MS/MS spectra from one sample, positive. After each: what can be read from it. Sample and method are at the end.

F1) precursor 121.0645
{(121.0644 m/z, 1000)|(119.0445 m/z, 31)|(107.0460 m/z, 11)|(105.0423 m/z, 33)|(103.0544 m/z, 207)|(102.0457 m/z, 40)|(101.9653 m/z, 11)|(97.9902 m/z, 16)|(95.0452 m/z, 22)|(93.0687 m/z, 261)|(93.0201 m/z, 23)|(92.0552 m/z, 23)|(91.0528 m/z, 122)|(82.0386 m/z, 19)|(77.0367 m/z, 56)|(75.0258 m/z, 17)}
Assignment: The ion is C8H9O+. This scan alone may not settle the call. It comes off at 0.6 min.

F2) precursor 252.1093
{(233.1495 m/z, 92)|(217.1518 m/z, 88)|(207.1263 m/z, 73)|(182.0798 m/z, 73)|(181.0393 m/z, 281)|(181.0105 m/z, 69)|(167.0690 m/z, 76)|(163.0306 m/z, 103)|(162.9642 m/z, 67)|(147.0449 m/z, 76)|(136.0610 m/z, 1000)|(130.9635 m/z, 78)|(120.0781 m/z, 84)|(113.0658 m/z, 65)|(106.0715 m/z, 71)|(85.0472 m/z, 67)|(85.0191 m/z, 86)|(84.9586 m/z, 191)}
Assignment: Likely formula C10H13N5O3 ([M+H]+, ion C10H14N5O3+). (p = 0.84). It comes off at 1.0 min.
Structure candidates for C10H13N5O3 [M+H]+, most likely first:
- cordycepin, Nc1ncnc2c1ncn2C1OC(CO)CC1O: 26%
- 5'-deoxyadenosine, CC1OC(n2cnc3c(N)ncnc32)C(O)C1O: 5%
- Deoxyadenosine, Nc1ncnc2c1ncn2C1CC(O)C(CO)O1: 4%
- something else: 65%
Fragment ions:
- m/z 136.0610 C5H6N5+

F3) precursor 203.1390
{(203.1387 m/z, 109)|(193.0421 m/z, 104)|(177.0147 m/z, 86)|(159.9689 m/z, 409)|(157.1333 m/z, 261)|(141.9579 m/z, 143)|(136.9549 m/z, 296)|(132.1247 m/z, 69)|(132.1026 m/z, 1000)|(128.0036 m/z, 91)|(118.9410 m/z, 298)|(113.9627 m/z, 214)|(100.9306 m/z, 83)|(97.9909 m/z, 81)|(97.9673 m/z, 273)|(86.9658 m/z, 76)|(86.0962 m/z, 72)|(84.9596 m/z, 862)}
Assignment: Best ion formula, uncertain: C9H19N2O3+. Much of the strong signal is not assigned to this ion. It comes off at 1.0 min.

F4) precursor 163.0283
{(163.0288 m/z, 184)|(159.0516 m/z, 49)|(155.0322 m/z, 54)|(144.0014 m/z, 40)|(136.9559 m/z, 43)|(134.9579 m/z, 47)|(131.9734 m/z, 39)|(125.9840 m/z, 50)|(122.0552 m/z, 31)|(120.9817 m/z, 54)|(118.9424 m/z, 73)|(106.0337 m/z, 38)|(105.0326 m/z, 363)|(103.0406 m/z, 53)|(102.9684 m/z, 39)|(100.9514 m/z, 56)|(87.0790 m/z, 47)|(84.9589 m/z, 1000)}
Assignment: Reads as inorganic or metal-containing ion. (p = 0.80). It comes off at 1.4 min.

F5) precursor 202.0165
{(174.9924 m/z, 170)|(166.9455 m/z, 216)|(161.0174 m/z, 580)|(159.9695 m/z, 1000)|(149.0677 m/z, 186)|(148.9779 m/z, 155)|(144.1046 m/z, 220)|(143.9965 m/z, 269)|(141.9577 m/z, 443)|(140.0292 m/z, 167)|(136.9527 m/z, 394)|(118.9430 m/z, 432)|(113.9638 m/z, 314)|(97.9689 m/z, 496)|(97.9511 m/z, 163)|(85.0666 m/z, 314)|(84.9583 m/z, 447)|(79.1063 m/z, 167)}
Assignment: Mass differences fit C3H6 to 159.9695. It comes off at 1.6 min.

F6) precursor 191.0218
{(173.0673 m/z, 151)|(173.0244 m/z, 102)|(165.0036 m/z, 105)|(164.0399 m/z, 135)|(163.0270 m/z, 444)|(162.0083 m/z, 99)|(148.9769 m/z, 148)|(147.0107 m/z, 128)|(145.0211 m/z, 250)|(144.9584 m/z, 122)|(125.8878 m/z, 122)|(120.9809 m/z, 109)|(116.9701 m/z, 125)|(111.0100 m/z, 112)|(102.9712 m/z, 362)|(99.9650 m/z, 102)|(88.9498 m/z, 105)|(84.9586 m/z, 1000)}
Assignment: Mass differences fit CO to 163.0270. It comes off at 2.3 min.

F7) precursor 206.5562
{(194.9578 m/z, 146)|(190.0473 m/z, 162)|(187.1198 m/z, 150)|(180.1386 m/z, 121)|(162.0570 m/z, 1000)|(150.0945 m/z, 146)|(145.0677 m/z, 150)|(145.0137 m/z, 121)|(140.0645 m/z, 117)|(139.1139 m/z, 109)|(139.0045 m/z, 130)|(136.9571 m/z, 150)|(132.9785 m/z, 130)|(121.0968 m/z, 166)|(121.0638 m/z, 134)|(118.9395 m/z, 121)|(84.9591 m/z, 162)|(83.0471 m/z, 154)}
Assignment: Unassigned. It comes off at 2.4 min.

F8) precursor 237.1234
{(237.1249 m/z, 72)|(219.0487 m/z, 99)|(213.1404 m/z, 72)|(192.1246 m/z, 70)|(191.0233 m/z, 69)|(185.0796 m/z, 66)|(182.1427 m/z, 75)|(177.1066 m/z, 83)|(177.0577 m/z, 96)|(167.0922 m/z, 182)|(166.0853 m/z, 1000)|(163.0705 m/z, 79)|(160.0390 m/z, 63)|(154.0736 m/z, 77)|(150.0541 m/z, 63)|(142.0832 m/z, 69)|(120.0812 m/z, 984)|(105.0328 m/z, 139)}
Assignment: [M+H]+ of C12H16N2O3; a weak lead is Ala-phe, CC(N)C(=O)NC(Cc1ccccc1)C(=O)O or something close to it. (p = 0.56). It comes off at 2.5 min.
Structure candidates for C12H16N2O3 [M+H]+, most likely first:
- Ala-phe, CC(N)C(=O)NC(Cc1ccccc1)C(=O)O: 23%
- beta-Ala-Phe, NCCC(=O)NC(Cc1ccccc1)C(=O)O: 17%
- something else: 60%
Fragment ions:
- m/z 105.0328 C7H5O+
- m/z 120.0812 C8H10N+
- m/z 150.0541 C8H8NO2+ loss of C4H9NO
- m/z 160.0390 C9H6NO2+ loss of C3H11NO
- m/z 166.0853 C9H12NO2+ loss of C3H5NO
- m/z 237.1249 precursor

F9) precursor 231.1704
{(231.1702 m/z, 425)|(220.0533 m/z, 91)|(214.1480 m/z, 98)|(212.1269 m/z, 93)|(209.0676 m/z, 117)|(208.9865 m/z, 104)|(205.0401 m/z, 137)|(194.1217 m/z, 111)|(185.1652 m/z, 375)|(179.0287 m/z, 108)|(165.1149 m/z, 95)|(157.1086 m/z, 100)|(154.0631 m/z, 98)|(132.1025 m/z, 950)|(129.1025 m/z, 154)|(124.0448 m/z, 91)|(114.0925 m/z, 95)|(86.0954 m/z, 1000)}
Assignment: Likely formula C11H22N2O3 ([M+H]+, ion C11H23N2O3+). Class: Carboxylic acids and derivatives. (p = 0.86). It comes off at 2.5 min.
Structure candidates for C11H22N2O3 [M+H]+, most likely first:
- 2-(5-aminopentanoylamino)-4-methylpentanoic acid, CC(C)CC(NC(=O)CCCCN)C(=O)O: 14%
- Valylleucine, CC(C)CC(NC(=O)C(N)C(C)C)C(=O)O: 13%
- something else: 73%
Fragment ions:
- m/z 86.0954 C5H12N+
- m/z 129.1025 C6H13N2O+
- m/z 132.1025 C6H14NO2+ loss of C5H9NO
- m/z 185.1652 C10H21N2O+ loss of CH2O2
- m/z 231.1702 precursor

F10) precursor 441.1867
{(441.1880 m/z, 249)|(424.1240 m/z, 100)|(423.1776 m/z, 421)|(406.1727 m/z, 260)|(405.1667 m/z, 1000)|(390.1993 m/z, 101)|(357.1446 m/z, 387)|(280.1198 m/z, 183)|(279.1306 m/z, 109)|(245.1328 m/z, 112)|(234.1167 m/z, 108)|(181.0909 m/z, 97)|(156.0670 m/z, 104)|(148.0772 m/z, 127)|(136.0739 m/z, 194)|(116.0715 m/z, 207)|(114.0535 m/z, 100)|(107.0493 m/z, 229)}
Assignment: The ion is C20H29N2O9+. This scan alone may not settle the call. It comes off at 2.6 min.

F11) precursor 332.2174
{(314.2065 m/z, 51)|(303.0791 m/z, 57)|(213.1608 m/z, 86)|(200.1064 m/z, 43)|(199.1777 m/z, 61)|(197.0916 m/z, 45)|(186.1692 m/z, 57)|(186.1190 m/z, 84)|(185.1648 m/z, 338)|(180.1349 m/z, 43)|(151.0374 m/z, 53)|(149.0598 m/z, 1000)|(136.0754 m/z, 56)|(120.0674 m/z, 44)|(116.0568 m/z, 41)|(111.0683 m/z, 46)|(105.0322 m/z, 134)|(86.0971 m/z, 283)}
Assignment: Small ions: 136.0754 C8H10NO+. Candidate ion formulas, none certain: C15H30N3O5+ (score 0.21, explains 50%). It comes off at 2.6 min.

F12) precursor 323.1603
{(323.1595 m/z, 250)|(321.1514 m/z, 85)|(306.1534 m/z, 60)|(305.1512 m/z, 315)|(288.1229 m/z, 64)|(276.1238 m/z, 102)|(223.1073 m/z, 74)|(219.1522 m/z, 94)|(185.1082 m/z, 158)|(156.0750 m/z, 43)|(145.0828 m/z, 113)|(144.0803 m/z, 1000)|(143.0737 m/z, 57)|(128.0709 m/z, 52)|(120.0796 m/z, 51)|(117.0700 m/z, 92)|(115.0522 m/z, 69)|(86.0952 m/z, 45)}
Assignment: Likely formula C16H22N2O5 ([M+H]+, ion C16H23N2O5+). This scan alone may not settle the call. (p = 0.91). It comes off at 2.7 min.
Structure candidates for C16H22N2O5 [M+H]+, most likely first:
- OCC1OC(O)C(NCCc2c[nH]c3ccccc23)C(O)C1O (in silico): 7%
- NCCc1cn(C2OC(CO)C(O)C(O)C2O)c2ccccc12: 6%
- something else: 87%
Fragment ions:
- m/z 117.0700 C9H9+
- m/z 120.0796 C8H10N+
- m/z 128.0709 C6H10NO2+
- m/z 144.0803 C10H10N+
- m/z 223.1073 C11H15N2O3+
- m/z 288.1229 C16H18NO4+ loss of H2O + NH3
- m/z 323.1595 precursor

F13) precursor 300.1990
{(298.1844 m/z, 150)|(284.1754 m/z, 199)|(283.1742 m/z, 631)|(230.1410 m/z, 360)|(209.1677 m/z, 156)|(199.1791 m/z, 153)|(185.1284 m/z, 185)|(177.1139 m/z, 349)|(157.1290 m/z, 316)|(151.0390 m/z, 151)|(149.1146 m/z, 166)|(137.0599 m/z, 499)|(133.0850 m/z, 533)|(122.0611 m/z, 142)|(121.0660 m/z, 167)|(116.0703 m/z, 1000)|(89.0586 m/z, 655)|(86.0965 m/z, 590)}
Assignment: Small ions: 116.0703 C5H10NO2+, 86.0965 C5H12N+. Commonly read as 86.0965 (leucine or isoleucine immonium), though other structures fit. It comes off at 2.7 min.

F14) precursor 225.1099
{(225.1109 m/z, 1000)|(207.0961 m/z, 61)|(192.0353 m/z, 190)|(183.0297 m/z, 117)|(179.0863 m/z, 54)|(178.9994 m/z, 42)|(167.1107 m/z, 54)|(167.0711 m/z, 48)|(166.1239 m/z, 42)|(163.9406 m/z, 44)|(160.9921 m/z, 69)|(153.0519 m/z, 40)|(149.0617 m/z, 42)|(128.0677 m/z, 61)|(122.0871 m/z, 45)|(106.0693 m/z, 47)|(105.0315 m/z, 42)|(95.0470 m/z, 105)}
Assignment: Unknown. It comes off at 2.7 min.

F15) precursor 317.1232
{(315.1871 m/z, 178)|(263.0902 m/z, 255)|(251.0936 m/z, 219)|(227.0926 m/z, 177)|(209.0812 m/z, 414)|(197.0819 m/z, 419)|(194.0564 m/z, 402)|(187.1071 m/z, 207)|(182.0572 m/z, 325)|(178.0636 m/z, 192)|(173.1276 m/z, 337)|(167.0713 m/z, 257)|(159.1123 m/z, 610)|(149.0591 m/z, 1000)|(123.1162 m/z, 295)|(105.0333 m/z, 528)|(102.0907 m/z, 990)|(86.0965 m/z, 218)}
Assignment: Mass differences fit 3 H2O to 263.0902. Small ions: 159.1123 C7H15N2O2+, 123.1162 C9H15+, 102.0907 C5H12NO+, 86.0965 C5H12N+. Commonly read as 86.0965 (leucine or isoleucine immonium), though other structures fit. It comes off at 2.7 min.

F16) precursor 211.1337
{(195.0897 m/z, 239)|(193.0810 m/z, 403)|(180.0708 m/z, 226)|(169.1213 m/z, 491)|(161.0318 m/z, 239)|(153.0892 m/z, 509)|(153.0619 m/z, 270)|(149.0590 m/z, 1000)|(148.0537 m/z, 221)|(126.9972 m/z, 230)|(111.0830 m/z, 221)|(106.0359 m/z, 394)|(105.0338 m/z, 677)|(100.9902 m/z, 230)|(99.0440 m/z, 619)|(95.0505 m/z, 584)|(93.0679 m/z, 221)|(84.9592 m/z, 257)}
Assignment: The ion is C12H19O3+. This scan alone may not settle the call. Much of the strong signal is not assigned to this ion. It comes off at 2.8 min.

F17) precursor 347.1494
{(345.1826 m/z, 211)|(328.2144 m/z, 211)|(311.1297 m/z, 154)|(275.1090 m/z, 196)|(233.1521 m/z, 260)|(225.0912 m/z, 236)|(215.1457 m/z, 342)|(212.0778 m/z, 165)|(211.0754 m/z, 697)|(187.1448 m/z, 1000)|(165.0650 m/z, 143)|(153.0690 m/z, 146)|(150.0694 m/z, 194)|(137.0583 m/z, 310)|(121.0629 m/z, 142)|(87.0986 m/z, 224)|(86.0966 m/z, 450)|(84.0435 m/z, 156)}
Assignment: Small ions: 86.0966 C5H12N+. Commonly read as 86.0966 (leucine or isoleucine immonium), though other structures fit. It comes off at 2.8 min.

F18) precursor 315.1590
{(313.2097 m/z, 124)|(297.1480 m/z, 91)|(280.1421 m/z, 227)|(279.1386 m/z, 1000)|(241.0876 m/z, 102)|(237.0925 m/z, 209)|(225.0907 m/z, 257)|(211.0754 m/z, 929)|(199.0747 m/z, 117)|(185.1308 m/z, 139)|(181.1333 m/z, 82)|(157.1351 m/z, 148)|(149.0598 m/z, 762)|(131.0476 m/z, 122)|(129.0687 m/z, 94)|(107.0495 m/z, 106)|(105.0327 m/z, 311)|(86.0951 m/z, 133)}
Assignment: Not annotated. It comes off at 2.8 min.

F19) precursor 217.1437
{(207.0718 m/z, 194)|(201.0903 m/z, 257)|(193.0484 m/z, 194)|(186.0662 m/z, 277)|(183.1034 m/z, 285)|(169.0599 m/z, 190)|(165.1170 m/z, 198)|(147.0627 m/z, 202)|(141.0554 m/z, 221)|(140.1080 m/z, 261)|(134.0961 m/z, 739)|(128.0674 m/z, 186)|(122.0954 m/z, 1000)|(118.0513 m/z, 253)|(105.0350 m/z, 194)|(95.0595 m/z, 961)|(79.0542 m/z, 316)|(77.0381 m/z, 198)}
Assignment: Best ion formula, uncertain: C11H21O4+. This scan alone may not settle the call. It comes off at 2.9 min.

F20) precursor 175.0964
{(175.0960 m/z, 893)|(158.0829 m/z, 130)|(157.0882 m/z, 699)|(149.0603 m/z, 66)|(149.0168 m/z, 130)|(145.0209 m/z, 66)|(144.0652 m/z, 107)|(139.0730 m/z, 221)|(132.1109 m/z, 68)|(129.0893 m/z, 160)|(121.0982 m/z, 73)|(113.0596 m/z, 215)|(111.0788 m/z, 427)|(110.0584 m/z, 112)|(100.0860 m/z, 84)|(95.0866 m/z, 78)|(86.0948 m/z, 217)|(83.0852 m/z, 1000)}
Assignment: Small ions: 144.0652 C6H10NO3+, 113.0596 C6H9O2+, 83.0852 C6H11+. It comes off at 2.9 min.

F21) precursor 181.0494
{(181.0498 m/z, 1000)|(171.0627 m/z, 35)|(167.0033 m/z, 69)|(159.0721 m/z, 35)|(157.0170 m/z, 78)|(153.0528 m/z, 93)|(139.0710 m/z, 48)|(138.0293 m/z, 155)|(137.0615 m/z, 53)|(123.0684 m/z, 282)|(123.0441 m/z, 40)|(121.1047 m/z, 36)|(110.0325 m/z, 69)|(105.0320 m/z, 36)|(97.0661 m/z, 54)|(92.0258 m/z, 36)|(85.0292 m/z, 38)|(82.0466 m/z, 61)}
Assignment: Best ion formula, uncertain: C9H9O4+. It comes off at 2.9 min.

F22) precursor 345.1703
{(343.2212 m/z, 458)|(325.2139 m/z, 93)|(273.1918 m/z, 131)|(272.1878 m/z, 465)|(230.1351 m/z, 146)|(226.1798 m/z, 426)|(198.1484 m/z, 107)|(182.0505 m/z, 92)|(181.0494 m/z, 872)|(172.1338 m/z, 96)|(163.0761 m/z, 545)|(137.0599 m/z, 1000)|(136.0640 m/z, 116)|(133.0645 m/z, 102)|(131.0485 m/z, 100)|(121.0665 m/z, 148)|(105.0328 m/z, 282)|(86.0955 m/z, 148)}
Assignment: Small ions: 137.0599 C8H9O2+. It comes off at 2.9 min.

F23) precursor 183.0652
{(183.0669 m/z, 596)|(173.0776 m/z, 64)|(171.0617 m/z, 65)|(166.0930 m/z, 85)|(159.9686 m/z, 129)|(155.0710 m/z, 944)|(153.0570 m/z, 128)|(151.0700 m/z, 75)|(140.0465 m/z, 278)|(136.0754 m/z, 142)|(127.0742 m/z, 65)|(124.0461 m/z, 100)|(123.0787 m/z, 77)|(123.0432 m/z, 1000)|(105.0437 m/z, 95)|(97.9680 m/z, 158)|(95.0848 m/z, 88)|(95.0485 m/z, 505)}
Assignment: Mass differences fit CO to 155.0710, C2H4O2 to 123.0432. Small ions: 95.0848 C7H11+, 95.0485 C6H7O+. It comes off at 2.9 min.

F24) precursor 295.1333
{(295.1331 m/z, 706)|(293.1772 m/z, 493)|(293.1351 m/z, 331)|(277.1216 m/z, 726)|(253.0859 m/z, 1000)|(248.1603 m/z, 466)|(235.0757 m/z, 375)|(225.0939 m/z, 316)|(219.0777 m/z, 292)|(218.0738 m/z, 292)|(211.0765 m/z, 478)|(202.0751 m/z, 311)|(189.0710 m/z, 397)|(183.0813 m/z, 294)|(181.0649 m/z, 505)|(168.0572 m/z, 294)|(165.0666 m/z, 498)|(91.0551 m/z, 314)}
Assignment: Best ion formula, uncertain: C19H19O3+. It comes off at 2.9 min.

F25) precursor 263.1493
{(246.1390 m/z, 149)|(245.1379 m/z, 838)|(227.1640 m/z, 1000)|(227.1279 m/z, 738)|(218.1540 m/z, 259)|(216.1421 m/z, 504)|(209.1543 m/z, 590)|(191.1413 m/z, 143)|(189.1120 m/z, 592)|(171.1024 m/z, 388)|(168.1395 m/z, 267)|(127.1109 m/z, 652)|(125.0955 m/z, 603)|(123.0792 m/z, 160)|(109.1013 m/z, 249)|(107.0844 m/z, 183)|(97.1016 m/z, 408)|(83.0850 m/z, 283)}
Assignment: Likely formula C12H22O6 ([M+H]+, ion C12H23O6+). (p = 0.96). It comes off at 2.9 min.
Fragment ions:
- m/z 83.0850 C6H11+
- m/z 97.1016 C7H13+
- m/z 107.0844 C8H11+
- m/z 109.1013 C8H13+
- m/z 123.0792 C8H11O+
- m/z 125.0955 C8H13O+
- m/z 127.1109 C8H15O+
- m/z 189.1120 C9H17O4+ loss of C3H6O2
- m/z 227.1279 C12H19O4+ loss of 2 H2O
- m/z 245.1379 C12H21O5+ loss of H2O

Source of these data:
Source: Homo sapiens
Acquired on: maXis
Material: stool
Extract: 90% EtOH
Treatment: antibiotic use within <1 month
Clinical group: born by C-section
Title: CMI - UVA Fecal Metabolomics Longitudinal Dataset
